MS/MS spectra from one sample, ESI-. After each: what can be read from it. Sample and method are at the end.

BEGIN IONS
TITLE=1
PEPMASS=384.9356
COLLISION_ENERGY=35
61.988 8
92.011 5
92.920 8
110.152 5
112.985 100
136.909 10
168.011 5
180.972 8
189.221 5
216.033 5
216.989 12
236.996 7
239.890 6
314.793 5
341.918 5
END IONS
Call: Likely salt cluster ion: C6O6F9Na2-. (p = 0.94). Observed at 8.0 min.

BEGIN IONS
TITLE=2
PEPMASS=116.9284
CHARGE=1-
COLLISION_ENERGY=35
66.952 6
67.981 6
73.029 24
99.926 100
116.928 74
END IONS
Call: Likely inorganic or metal-containing ion. (p = 0.65). Observed at 8.0 min.

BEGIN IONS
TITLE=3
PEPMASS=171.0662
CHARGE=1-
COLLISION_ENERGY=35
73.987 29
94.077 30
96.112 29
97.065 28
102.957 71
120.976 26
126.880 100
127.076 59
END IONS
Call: Best ion formula, uncertain: C8H11O4-. Much of the strong signal is not assigned to this ion. The spectrum may be mixed. Observed at 8.0 min.

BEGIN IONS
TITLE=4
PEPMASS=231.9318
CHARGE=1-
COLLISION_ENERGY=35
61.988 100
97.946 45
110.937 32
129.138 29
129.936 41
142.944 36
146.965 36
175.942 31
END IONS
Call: Likely inorganic or metal-containing ion. (p = 0.80). Observed at 8.0 min.

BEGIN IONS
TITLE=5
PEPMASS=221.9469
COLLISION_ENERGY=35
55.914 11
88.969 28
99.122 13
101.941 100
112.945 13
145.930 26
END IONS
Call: Likely inorganic or metal-containing ion. (p = 0.80). Observed at 8.0 min.

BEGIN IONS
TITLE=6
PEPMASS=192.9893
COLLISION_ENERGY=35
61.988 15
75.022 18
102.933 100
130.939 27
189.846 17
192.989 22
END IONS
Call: Likely inorganic or metal-containing ion. (p = 0.65). Observed at 8.0 min.

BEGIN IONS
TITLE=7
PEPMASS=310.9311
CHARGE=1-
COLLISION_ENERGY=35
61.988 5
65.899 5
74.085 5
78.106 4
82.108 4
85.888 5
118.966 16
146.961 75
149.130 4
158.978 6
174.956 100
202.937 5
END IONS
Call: Likely inorganic or metal-containing ion. (p = 0.80). Observed at 8.0 min.

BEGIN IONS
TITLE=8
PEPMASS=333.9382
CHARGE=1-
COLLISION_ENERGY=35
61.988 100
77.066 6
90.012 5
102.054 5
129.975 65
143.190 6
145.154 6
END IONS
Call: Likely salt cluster ion: C4NO7F6Na2-. This scan alone may not settle the call. (p = 0.94). Observed at 8.0 min.

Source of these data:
Organism or sample type: Vibrio cholerae
Instrument: Thermo Fusion Orbitrap
Sample: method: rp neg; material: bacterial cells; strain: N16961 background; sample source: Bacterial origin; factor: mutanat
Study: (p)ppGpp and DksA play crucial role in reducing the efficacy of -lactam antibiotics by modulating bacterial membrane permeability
